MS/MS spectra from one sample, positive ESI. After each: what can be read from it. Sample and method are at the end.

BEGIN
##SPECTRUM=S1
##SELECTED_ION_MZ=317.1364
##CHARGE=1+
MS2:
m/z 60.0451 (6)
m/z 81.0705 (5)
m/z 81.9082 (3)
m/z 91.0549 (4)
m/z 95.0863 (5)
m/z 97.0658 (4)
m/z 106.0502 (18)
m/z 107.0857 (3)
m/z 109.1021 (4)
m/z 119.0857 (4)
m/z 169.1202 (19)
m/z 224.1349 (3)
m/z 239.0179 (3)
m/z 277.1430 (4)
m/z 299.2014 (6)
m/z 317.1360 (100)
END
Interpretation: Tentative composition C16H22NaO5+. This scan alone may not settle the call. Confidence 0.76. It comes off at 993 s.
Assigned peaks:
- 81.0705 C6H9+
- 91.0549 C7H7+
- 95.0863 C7H11+
- 97.0658 C6H9O+
- 107.0857 C8H11+
- 109.1021 C8H13+
- 119.0857 C9H11+
- 169.1202 C8H18NaO2+
- 317.1360 C16H22NaO5+ precursor

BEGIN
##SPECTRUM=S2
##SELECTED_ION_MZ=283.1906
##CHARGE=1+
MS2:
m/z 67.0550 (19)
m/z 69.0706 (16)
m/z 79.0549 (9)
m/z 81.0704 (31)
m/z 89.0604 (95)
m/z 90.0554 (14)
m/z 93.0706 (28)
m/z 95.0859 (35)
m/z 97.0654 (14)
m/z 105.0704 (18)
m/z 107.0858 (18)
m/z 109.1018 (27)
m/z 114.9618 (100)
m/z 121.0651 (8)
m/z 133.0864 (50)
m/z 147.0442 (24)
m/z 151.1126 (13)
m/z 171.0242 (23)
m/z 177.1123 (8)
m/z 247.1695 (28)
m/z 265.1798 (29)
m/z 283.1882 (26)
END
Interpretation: C16H27O4+; most likely C16H26O4 as [M+H]+. No structure assigned. Confidence 0.87. It comes off at 994 s.
Assigned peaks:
- 67.0550 C5H7+
- 69.0706 C5H9+
- 79.0549 C6H7+
- 81.0704 C6H9+
- 93.0706 C7H9+
- 95.0859 C7H11+
- 97.0654 C6H9O+
- 105.0704 C8H9+
- 107.0858 C8H11+
- 109.1018 C8H13+
- 121.0651 C8H9O+
- 147.0442 C9H7O2+
- 151.1126 C10H15O+
- 247.1695 C16H23O2+ loss of 2 H2O

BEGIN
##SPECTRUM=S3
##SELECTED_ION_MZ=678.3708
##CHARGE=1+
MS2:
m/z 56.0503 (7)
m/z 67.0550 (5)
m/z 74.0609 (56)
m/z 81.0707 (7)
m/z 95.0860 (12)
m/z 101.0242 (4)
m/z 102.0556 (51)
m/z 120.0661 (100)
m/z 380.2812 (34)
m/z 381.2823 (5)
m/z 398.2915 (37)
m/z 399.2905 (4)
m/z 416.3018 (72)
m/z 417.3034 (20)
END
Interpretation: Tentative composition C32H56NO14+. Confidence 0.51. It comes off at 998 s.
Assigned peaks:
- 56.0503 C3H6N+
- 67.0550 C5H7+
- 74.0609 C3H8NO+
- 81.0707 C6H9+
- 95.0860 C7H11+
- 101.0242 C4H5O3+
- 102.0556 C4H8NO2+
- 120.0661 C4H10NO3+
- 380.2812 C22H38NO4+
- 398.2915 C22H40NO5+
- 416.3018 C22H42NO6+

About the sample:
Source: Cyrtopodium glutiniferum
Acquired on: Q Exactive Plus
Preparation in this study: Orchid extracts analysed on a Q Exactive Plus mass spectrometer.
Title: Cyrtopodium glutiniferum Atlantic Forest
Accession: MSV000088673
